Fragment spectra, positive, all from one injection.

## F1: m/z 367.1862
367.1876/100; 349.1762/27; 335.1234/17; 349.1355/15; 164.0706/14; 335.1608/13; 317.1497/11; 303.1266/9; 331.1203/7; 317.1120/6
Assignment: Neutral losses: H2O to 349.1762, CH4O to 335.1608. Fragment formulas: 349.1762 C18H25N2O5+, 335.1608 C17H23N2O5+, 317.1497 C17H21N2O4+, 164.0706 C9H10NO2+. Tentative composition C18H27N2O6+. (p = 0.80). Eluted at 232 s.

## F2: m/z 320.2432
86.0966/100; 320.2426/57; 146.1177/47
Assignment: Peaks explained: 146.1177 C7H16NO2+, 86.0966 C5H12N+. Tentative composition C16H34NO5+. (p = 0.57). Eluted at 228 s.

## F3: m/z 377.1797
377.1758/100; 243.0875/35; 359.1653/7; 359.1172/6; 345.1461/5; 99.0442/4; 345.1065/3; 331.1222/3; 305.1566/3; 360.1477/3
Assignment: Small ions: 99.0442 C5H7O2+. Formula: undetermined. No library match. Eluted at 221 s.

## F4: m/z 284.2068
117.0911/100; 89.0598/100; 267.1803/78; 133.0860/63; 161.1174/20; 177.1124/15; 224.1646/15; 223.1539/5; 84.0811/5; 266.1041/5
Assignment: Neutral losses: NH3 to 267.1803. Fragments: 267.1803 C12H27O6+, 223.1539 C10H23O5+, 133.0860 C6H13O3+, 117.0911 C6H13O2+, 89.0598 C4H9O2+. [M+NH4]+ of C12H26O6; a weak lead is 3,6,9,12,15-Pentaoxaheptadecan-1-ol, CCOCCOCCOCCOCCOCCO or something close to it. Likely class: Organooxygen compounds. (p = 0.51). Eluted at 235 s.
Structure candidates for C12H26O6 [M+NH4]+, most likely first: 3,6,9,12,15-Pentaoxaheptadecan-1-ol, CCOCCOCCOCCOCCOCCO (0.34); not listed (0.66)

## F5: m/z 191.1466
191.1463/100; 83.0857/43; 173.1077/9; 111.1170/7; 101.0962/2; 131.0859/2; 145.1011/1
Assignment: Main product ions: 111.1170 C8H15+, 101.0962 C6H13O+, 83.0857 C6H11+. Tentative composition C10H23OS+. (p = 0.72). Eluted at 234 s.

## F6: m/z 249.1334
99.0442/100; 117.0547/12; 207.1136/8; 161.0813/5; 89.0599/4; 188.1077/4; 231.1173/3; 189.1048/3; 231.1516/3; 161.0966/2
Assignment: Assigned ions: 161.0813 C7H13O4+, 117.0547 C5H9O3+, 99.0442 C5H7O2+. Likely formula C11H20O6 ([M+H]+, ion C11H21O6+). (p = 0.86). Eluted at 229 s.
Structure candidates for C11H20O6 [M+H]+, most likely first: 2-[2-[2-(2-hydroxyethoxy)ethoxy]ethoxy]ethyl prop-2-enoate, C=CC(=O)OCCOCCOCCOCCO (0.41); 2-[2-(2-hydroxyethoxy)ethoxy]ethyl 4-oxopentanoate, CC(=O)CCC(=O)OCCOCCOCCO (0.03); not listed (0.56)

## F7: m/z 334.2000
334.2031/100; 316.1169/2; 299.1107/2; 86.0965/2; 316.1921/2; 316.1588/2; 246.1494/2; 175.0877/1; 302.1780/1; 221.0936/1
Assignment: Tentative composition C19H28NO4+. This scan alone may not settle the call. Eluted at 227 s.

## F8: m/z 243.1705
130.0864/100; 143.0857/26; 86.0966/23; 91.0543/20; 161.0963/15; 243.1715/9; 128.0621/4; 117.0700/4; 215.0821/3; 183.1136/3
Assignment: Peaks explained: 143.0857 C11H11+, 130.0864 C6H12NO2+, 91.0543 C7H7+, 86.0966 C5H12N+. Likely formula C12H22N2O3 ([M+H]+, ion C12H23N2O3+). (p = 0.88). Eluted at 224 s.

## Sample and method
Source given for the study: environmental samples
Mass spectrometer: Q Exactive
Sample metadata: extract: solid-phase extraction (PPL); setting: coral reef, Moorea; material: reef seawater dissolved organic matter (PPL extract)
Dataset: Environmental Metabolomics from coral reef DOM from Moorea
